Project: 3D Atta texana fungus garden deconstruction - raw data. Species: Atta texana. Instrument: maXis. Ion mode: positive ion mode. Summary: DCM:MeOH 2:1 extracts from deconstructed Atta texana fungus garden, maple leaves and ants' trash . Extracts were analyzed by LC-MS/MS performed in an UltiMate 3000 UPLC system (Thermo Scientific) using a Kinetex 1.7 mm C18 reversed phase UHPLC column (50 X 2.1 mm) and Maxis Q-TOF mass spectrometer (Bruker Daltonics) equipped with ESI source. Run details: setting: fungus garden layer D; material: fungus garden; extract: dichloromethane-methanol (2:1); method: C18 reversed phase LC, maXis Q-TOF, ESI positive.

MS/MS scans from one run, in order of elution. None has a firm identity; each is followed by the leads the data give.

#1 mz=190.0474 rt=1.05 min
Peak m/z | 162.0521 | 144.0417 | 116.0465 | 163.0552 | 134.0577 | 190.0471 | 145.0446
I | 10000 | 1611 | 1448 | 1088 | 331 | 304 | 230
Losses from the precursor: CO to 162.0521, CH2O2 to 144.0417, C2H2O3 to 116.0465. Ranked ion formulas (unconfirmed): C8H9NNaO3+ (score 0.16, explains 76%).

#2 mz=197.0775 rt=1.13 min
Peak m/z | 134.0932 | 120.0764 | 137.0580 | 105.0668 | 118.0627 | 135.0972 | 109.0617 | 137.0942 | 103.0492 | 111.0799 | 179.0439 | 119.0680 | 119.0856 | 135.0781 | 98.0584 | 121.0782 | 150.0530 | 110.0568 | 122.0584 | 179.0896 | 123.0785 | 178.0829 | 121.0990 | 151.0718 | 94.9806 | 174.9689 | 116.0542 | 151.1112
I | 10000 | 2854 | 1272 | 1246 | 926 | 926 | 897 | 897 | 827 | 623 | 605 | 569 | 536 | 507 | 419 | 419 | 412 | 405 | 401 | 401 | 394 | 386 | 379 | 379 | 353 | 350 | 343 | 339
annotation | - | - | C6H10NaO2+ loss of C2H4O2 | - | - | - | C5H10NaO+ loss of C3H4O3 | - | - | C7H11O+ loss of CH3NaO3 | - | - | - | C7H12NaO+ loss of CH2O3 | - | - | - | - | - | - | - | - | - | - | - | - | - | -
Best ion formula, uncertain: C8H14NaO4+. A better scan would help confirm this.
Possible structures for C8H14O4 [M+Na]+ (probability): Dimethyl adipate, COC(=O)CCCCC(=O)OC, p=34%; something else, p=66%

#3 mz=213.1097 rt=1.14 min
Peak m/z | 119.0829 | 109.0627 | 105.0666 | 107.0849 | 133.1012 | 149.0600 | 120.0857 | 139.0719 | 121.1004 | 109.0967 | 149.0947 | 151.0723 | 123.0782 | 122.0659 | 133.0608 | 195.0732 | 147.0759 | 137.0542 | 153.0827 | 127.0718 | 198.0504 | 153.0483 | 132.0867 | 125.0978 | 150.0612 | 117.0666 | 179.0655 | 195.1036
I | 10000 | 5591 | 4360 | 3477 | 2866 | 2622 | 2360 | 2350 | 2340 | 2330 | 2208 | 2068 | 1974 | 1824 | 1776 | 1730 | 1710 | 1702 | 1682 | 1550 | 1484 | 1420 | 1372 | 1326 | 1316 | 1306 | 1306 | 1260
Losses from the precursor: CH2O2 + H2O to 149.0947. Small ions: 147.0759 C5H11N2O3+, 107.0849 C8H11+.

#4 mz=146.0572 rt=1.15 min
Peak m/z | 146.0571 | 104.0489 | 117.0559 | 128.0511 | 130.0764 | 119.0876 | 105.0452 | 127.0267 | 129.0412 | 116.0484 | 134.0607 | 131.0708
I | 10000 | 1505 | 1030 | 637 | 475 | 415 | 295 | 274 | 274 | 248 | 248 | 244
Best ion formula, uncertain: C7H9NNaO+. A better scan would help confirm this.

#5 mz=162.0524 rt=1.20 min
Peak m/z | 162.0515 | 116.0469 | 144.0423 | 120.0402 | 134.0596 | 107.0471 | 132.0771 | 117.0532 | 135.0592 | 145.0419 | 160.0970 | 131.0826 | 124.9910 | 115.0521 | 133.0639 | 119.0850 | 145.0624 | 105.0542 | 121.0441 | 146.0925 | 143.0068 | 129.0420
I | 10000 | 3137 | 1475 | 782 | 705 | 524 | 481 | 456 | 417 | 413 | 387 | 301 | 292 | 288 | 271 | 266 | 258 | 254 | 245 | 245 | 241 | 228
annotation | precursor | C6H7NNa+ loss of CH2O2 | C7H7NNaO+ loss of H2O | - | - | C5H8NaO+ loss of C2HNO | - | - | - | - | - | - | - | - | - | - | - | - | - | - | - | -
C7H9NNaO2+; most likely C7H9NO2 as [M+Na]+. No structure assigned. A better scan would help confirm this.
Possible structures for C7H9NO2 [M+Na]+ (probability): Ethyl 1H-pyrrole-2-carboxylate, CCOC(=O)c1ccc[nH]1, p=26%; 2-hydroxy-1-(1H-pyrrol-2-yl)propan-1-one, CC(O)C(=O)c1ccc[nH]1, p=3%; something else, p=71%

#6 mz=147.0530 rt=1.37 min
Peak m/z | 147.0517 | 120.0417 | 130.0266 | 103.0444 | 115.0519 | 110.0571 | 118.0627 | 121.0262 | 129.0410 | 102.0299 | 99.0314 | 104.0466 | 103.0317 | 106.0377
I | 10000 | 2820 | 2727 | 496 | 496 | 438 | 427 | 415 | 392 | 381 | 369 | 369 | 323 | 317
annotation | precursor | C5H7NNaO+ loss of HCN | C6H5NNaO+ loss of NH3 | - | - | - | - | - | - | - | - | C5H7NNa+ loss of HNCO | - | -
C6H8N2NaO+; most likely C6H8N2O as [M+Na]+. No structure assigned.

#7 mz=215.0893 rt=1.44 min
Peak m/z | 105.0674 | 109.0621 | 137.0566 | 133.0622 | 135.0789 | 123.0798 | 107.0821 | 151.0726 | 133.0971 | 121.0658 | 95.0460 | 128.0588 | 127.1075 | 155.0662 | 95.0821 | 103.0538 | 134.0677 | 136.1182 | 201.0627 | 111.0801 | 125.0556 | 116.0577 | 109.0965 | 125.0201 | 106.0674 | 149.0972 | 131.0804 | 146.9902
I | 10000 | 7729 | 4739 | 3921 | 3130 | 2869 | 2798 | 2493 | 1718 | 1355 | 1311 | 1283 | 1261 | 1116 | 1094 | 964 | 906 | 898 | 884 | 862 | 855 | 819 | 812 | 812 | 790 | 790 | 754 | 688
annotation | - | C5H10NaO+ loss of C3H6O4 | C6H10NaO2+ loss of C2H6O3 | - | - | C8H11O+ loss of H5NaO4 | - | C7H12NaO2+ loss of CH2O2 + H2O | - | - | C4H8NaO+ loss of C4H8O4 | - | - | - | - | C8H7+ loss of H9NaO5 | - | - | - | C7H11O+ loss of CH5NaO4 | - | - | - | C4H6NaO3+ loss of C4H10O2 | - | - | - | -
Best ion formula, uncertain: C8H16NaO5+. This spectrum alone may not be enough to confirm it.

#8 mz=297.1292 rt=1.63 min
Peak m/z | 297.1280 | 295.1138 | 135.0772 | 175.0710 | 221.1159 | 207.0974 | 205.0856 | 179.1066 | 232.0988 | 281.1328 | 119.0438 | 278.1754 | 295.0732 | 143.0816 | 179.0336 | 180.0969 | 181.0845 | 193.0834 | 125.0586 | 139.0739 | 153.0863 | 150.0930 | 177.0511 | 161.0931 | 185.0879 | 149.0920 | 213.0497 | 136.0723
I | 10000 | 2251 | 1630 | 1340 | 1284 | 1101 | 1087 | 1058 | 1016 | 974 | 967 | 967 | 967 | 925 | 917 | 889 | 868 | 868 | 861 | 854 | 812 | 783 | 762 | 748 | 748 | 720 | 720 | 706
Losses from the precursor: C6H10O5 to 135.0772. Small ions: 149.0920 C5H13N2O3+, 143.0816 C6H11N2O2+.

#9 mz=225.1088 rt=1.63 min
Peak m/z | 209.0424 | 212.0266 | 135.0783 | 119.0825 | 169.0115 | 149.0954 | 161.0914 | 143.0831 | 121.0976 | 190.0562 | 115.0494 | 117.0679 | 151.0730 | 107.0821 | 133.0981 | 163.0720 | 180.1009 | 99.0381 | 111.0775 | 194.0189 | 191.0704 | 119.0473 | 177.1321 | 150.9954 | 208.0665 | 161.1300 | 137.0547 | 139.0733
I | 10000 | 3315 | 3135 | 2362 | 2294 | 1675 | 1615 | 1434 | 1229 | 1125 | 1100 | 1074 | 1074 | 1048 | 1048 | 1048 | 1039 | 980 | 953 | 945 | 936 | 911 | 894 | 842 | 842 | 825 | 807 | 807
Small ions: 161.0914 C6H13N2O3+.

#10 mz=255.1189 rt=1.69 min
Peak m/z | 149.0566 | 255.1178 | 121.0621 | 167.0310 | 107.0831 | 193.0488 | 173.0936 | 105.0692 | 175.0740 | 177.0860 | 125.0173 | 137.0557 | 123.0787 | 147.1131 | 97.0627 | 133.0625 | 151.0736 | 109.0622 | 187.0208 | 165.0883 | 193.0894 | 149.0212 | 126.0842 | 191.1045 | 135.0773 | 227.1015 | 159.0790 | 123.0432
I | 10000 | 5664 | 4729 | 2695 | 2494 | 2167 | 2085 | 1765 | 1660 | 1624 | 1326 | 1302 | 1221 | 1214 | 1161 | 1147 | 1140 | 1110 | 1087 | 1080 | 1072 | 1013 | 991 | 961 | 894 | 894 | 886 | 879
Losses from the precursor: C6H10O4 to 109.0622. Small ions: 105.0692 C8H9+.

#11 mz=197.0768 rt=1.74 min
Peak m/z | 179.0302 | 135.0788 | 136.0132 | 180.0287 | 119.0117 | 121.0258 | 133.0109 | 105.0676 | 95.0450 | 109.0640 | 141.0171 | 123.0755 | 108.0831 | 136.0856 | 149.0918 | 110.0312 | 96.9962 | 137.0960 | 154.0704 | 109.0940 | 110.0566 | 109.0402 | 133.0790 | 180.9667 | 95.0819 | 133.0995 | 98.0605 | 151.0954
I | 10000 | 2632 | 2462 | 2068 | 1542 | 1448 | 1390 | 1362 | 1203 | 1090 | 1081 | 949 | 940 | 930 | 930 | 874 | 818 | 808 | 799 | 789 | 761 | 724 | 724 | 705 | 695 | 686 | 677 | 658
Small ions: 149.0918 C5H13N2O3+.

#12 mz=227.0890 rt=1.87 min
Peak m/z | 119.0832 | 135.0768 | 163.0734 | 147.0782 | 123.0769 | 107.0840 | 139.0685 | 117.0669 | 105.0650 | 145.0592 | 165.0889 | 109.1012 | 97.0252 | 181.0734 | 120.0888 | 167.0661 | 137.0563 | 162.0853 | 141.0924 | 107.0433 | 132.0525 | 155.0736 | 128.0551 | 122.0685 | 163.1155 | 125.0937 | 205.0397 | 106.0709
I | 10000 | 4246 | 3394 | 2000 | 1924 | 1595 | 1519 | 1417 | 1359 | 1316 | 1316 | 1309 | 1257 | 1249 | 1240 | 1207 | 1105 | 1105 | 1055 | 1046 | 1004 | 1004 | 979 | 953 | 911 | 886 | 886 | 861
annotation | - | - | C8H12NaO2+ loss of CH2O2 + H2O | C8H12NaO+ loss of CH4O4 | - | - | - | - | - | - | C8H14NaO2+ loss of CH2O3 | C8H13+ loss of CH3NaO5 | C3H6NaO2+ loss of C6H10O3 | - | - | - | C6H10NaO2+ loss of C3H6O3 | - | - | - | - | - | - | - | - | C6H14NaO+ loss of C3H2O4 | - | -
Best ion formula, uncertain: C9H16NaO5+.

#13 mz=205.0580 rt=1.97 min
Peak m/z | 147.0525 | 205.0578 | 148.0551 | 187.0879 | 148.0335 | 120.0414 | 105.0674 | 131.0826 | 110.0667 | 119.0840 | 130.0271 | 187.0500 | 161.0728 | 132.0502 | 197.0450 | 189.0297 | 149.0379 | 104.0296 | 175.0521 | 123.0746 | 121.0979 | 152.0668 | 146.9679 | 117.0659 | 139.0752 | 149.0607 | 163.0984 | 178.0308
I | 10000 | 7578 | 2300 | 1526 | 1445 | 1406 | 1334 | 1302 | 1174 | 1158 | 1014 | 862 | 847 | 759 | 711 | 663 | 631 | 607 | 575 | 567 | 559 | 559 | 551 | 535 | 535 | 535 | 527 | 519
annotation | C6H8N2NaO+ loss of C2H2O2 | precursor | - | - | - | C5H7NNaO+ loss of C3H3NO2 | - | - | - | - | C6H5NNaO+ loss of C2H5NO2 | - | - | - | - | - | - | - | - | - | - | - | - | C4H9N2O2+ loss of C4HNaO | - | - | - | -
Best ion formula, uncertain: C8H10N2NaO3+.

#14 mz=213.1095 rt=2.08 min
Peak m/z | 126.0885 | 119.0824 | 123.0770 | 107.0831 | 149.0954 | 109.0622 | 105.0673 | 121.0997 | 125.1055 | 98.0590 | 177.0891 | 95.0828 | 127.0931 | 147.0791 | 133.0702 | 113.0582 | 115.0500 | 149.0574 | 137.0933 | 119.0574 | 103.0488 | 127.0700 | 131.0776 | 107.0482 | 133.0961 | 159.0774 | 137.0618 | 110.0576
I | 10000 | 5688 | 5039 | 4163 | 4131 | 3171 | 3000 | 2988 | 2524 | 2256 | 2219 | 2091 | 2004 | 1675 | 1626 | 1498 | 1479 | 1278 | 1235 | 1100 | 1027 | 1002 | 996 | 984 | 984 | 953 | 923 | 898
Losses from the precursor: 2 H2O to 177.0891.

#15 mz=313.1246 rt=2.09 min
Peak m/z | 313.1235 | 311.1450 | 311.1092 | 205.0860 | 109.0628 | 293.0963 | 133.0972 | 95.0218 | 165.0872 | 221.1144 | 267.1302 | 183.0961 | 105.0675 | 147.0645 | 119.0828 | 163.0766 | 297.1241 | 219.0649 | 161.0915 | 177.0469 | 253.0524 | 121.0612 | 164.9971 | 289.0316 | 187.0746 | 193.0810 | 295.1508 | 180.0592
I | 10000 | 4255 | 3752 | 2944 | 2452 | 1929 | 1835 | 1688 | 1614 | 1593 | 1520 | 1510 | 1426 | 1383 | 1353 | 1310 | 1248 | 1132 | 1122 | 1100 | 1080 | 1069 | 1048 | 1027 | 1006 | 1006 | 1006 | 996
Small ions: 161.0915 C6H13N2O3+.

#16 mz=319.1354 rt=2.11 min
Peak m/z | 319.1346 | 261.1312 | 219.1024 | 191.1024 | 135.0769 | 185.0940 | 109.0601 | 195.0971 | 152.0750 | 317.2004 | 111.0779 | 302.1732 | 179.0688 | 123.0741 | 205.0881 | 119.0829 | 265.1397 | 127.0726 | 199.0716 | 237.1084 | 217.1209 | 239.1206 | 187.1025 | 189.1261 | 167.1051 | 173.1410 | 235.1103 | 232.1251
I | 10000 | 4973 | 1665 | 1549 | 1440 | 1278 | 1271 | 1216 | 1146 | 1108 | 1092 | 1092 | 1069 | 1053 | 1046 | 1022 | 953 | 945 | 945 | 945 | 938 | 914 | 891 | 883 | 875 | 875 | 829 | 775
Unknown.

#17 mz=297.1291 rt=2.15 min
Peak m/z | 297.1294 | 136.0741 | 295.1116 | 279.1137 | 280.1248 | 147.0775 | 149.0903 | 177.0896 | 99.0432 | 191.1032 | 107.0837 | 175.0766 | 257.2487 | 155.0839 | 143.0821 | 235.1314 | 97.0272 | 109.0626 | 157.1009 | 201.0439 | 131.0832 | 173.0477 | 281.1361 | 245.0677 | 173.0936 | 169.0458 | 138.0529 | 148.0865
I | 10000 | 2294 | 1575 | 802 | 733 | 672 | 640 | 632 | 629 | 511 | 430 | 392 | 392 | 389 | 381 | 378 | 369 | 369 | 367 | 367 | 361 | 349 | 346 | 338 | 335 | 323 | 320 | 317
Small ions: 157.1009 C12H13+.

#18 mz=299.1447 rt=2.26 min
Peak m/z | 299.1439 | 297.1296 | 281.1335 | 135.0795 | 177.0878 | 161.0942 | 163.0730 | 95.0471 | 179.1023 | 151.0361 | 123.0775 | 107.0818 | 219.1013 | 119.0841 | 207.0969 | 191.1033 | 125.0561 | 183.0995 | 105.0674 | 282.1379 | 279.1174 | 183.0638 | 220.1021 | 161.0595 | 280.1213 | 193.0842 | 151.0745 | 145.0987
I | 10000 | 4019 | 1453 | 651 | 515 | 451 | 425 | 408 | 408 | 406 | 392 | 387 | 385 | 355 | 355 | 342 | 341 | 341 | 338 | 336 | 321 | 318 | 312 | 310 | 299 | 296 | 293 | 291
Losses from the precursor: H2O to 281.1335. Ranked ion formulas (unconfirmed): C10H23N2O8+ (score 0.28, explains 52%).

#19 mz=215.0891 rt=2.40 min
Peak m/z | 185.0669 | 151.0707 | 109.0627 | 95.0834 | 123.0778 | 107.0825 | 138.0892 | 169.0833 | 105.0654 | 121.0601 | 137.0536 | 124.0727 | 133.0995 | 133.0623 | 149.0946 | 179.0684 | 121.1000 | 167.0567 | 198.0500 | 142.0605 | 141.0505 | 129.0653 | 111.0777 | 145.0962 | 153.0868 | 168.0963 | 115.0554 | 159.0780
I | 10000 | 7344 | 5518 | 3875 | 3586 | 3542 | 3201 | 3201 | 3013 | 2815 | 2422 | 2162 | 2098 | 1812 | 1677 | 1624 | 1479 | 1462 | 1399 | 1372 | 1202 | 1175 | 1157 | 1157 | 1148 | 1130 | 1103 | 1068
Best ion formula, uncertain: C8H16NaO5+. This ion alone may not settle the call.
